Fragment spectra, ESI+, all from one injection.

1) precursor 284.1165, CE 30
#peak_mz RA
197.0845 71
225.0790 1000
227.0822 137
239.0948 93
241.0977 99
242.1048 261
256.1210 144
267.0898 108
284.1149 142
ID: C14H14N5O2+; most likely C14H13N5O2 as [M+H]+. No structure assigned. Observed at 264 s.

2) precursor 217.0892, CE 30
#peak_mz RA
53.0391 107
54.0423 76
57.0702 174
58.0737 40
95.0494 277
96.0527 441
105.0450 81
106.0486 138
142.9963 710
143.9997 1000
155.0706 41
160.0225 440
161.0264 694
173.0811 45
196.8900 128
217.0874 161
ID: Probably not a sample metabolite as such: magnesium adduct ion, MgC4H16N3O4Na+. (p = 0.55). Observed at 265 s.

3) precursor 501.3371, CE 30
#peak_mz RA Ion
126.0224 317 C2H8NO3S+
196.7834 78
323.2742 99 C24H35+ loss of C2H14N2O5S
341.2836 164
466.3000 1000 C26H44NO4S+ loss of H2O + NH3
ID: Tentatively Taurolithocholic acid, CC(CCC(=O)NCCS(=O)(=O)O)C1CCC2C3CCC4CC(O)CCC4(C)C3CCC12C (C26H45NO5S, [M+NH4]+). Likely class: Steroids and steroid derivatives. (p = 0.59). Observed at 266 s.
Possible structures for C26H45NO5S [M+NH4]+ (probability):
  Taurolithocholic acid, CC(CCC(=O)NCCS(=O)(=O)O)C1CCC2C3CCC4CC(O)CCC4(C)C3CCC12C 59%
  none of these 41%

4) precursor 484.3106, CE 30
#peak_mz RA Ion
81.0702 63 C6H9+
85.0650 40 C5H9O+
95.0860 81 C7H11+
121.1015 56 C9H13+
126.0222 655 C2H8NO3S+
135.1175 70 C10H15+
149.1331 63 C11H17+
159.1176 79 C12H15+
161.1327 49 C12H17+
163.1485 58 C12H19+
213.1648 67 C16H21+
227.1806 66 C17H23+
323.2730 168
341.2849 218 C24H37O+ loss of C2H9NO4S
367.3015 73
413.3061 1000
431.3158 368
466.3000 955 C26H44NO4S+ loss of H2O
ID: The ion is C26H46NO5S+. Likely class: Steroids and steroid derivatives. (p = 1.00). Observed at 266 s.

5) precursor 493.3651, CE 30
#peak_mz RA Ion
67.8893 46
76.0395 56 C2H6NO2+
145.1015 51 C11H13+
158.0816 241 C7H12NO3+
247.1700 50 C16H23O2+
304.1642 63
309.2589 489
337.2543 223
355.2634 330
373.2743 89 C24H37O3+ loss of C4H12N2O2
412.2863 338 C26H38NO3+ loss of C2H11NO2
421.8260 55
430.2965 260 C26H40NO4+ loss of C2H9NO
448.3067 1000 C26H42NO5+ loss of C2H7N
ID: C28H49N2O5+; most likely C28H45NO5 as [M+NH4]+. No structure assigned. (p = 0.79). Observed at 266 s.

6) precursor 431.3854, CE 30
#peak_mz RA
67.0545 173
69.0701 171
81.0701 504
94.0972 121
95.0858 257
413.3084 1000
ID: Best ion formula, uncertain: C24H51N2O4+. A better scan would help confirm this. Much of the strong signal is not assigned to this ion. Observed at 267 s.

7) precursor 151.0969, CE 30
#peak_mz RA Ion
89.0599 1000 C4H9O2+ (piece *CCOCCO)
ID: [M+H]+ of C6H14O4, probably Triethylene glycol, OCCOCCOCCO. A better scan would help confirm this. (p = 0.74). Observed at 267 s.
Possible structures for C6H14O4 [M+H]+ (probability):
  Triethylene glycol, OCCOCCOCCO 74%
  none of these 26%

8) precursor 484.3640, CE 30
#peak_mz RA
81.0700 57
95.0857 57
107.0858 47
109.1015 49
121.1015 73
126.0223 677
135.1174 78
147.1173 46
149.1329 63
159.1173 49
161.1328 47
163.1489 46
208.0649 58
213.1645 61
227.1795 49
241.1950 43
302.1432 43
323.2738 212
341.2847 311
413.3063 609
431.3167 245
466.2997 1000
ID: Best ion formula, uncertain: C27H50NO6+. Much of the strong signal is not assigned to this ion. The spectrum may be mixed. Observed at 267 s.

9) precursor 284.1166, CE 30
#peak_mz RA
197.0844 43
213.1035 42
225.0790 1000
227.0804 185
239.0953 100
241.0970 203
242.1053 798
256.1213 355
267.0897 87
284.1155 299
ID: C14H14N5O2+; most likely C14H13N5O2 as [M+H]+. No structure assigned. Observed at 268 s.

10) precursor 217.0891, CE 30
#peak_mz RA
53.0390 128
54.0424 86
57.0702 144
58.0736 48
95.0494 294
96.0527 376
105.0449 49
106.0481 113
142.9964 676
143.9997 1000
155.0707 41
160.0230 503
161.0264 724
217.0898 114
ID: Probably not a sample metabolite as such: magnesium adduct ion, MgC4H16N3O4Na+. (p = 0.55). Observed at 269 s.

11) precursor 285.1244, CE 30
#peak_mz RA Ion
198.0918 69 C13H12NO+ loss of C3H5NO2
212.1078 40 C14H14NO+ loss of C2H3NO2
215.1194 64 C13H15N2O+ loss of C3H2O2
226.0853 117
228.0897 164 C13H12N2O2+•
243.1134 1000 C14H15N2O2+ loss of C2H2O
257.1289 182 C15H17N2O2+ loss of CO
285.1241 827 precursor
ID: C16H17N2O3+; most likely C16H16N2O3 as [M+H]+. No structure assigned. (p = 0.76). Observed at 270 s.

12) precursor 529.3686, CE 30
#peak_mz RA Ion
126.0226 246 C2H8NO3S+
323.2747 71
341.2852 122
466.3000 1000 C26H44NO4S+ loss of C2H9NO
529.3687 204 precursor
ID: C28H53N2O5S+; most likely C28H49NO5S as [M+NH4]+. No structure assigned. (p = 0.85). Observed at 270 s.
Possible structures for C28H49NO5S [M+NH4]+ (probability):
  CCOC1CCC2(C)C(CCC3C2CCC2(C)C(C(C)CCC(=O)NCCS(=O)(=O)O)CCC32)C1 (in silico) 22%
  none of these 78%

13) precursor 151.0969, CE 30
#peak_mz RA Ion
89.0599 1000 C4H9O2+ (piece *CCOCCO)
151.0967 40 precursor
ID: [M+H]+ of C6H14O4, probably Triethylene glycol, OCCOCCOCCO. (p = 0.81). Observed at 270 s.
Possible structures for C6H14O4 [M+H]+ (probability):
  Triethylene glycol, OCCOCCOCCO 81%
  none of these 19%

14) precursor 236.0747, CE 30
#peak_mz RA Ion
141.0005 216 C6H5O2S+ loss of C6H9N
194.0509 143
219.0482 1000 C12H11O2S+ loss of NH3
229.7411 67
ID: Best ion formula, uncertain: C12H14NO2S+. (p = 0.90). Observed at 270 s.

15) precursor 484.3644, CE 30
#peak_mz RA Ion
107.0856 41 C8H11+
121.1011 44 C9H13+
126.0223 284
135.1178 53 C10H15+
145.1022 49 C11H13+
159.1172 49 C12H15+
213.1647 57 C16H21+
227.1802 53 C17H23+
241.1955 41 C18H25+
323.2737 104 C24H35+ loss of C3H15NO6
341.2848 125 C24H37O+ loss of C3H13NO5
367.2987 59
413.3060 1000 C27H41O3+ loss of H9NO3
431.3166 341 C27H43O4+ loss of 2 H2O + NH3
466.3001 453
484.3626 59 precursor
ID: Best ion formula, uncertain: C27H50NO6+. (p = 0.69) The spectrum may be mixed. Observed at 271 s.
Possible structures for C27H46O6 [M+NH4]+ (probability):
  CC(CCC(O)C(C)C(=O)O)C1CCC2C3C(O)CC4CC(O)CCC4(C)C3CC(O)C12C 15%
  none of these 85%

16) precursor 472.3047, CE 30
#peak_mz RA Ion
98.0214 18 C2H5NNaO2+
454.2938 355 C26H41NNaO4+ loss of H2O
472.3046 1000 precursor
ID: Tentatively Glycoursodeoxycholic acid, CC(CCC(=O)NCC(=O)O)C1CCC2C3C(O)CC4CC(O)CCC4(C)C3CCC12C or a related isomer (C26H43NO5, [M+Na]+). (p = 0.64). Observed at 271 s.
Possible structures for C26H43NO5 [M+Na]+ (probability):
  Glycoursodeoxycholic acid, CC(CCC(=O)NCC(=O)O)C1CCC2C3C(O)CC4CC(O)CCC4(C)C3CCC12C 24%
  glycodeoxycholic acid, CC(CCC(=O)NCC(=O)O)C1CCC2C3CCC4CC(O)CCC4(C)C3CC(O)C12C 10%
  Glycohyodeoxycholic acid, CC(CCC(=O)NCC(=O)O)C1CCC2C3CC(O)C4CC(O)CCC4(C)C3CCC12C 6%
  none of these 60%

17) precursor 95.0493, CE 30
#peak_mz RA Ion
55.0546 98
67.0543 206 C5H7+ loss of CO
95.0494 1000 precursor
ID: The ion is C6H7O+. A better scan would help confirm this. (p = 0.93). Observed at 272 s.

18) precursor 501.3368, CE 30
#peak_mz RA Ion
126.0225 322 C2H8NO3S+
196.7879 164
323.2749 112 C24H35+ loss of C2H14N2O5S
341.2874 205 C21H41OS+ loss of C5H8N2O4
466.3008 1000 C26H44NO4S+ loss of H2O + NH3
ID: Tentatively Taurolithocholic acid, CC(CCC(=O)NCCS(=O)(=O)O)C1CCC2C3CCC4CC(O)CCC4(C)C3CCC12C (C26H45NO5S, [M+NH4]+). (p = 0.59). Observed at 273 s.
Possible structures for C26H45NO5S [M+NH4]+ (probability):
  Taurolithocholic acid, CC(CCC(=O)NCCS(=O)(=O)O)C1CCC2C3CCC4CC(O)CCC4(C)C3CCC12C 59%
  none of these 41%

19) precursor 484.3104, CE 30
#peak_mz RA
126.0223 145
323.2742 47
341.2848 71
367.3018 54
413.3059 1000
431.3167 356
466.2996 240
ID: The ion is C26H46NO5S+. The spectrum may be mixed. Observed at 273 s.

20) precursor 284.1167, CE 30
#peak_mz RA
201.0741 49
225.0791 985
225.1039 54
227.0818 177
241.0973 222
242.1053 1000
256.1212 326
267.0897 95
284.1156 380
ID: C14H14N5O2+; most likely C14H13N5O2 as [M+H]+. No structure assigned. Observed at 273 s.

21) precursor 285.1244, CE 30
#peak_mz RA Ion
197.0537 53
198.0924 72 C13H12NO+ loss of C3H5NO2
215.1181 56 C13H15N2O+ loss of C3H2O2
226.0856 130
228.0899 185 C13H12N2O2+•
242.1047 43
243.1134 1000 C14H15N2O2+ loss of C2H2O
257.1279 121
285.1240 764 precursor
ID: C16H17N2O3+; most likely C16H16N2O3 as [M+H]+. No structure assigned. (p = 0.76). Observed at 273 s.

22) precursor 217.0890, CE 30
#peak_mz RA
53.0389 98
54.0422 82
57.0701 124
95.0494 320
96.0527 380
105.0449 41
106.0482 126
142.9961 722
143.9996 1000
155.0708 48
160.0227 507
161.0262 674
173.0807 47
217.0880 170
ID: Probably not a sample metabolite as such: magnesium adduct ion, MgC4H16N3O4Na+. (p = 0.55). Observed at 273 s.

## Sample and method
Organism or sample type: Homo sapiens
Instrument: Thermo Q Exactive Plus Orbitrap
Material: jejunum lumen supernatant
Time: time point 17
Method: HILIC, positive mode
Run details: factor: Time point 17
Project: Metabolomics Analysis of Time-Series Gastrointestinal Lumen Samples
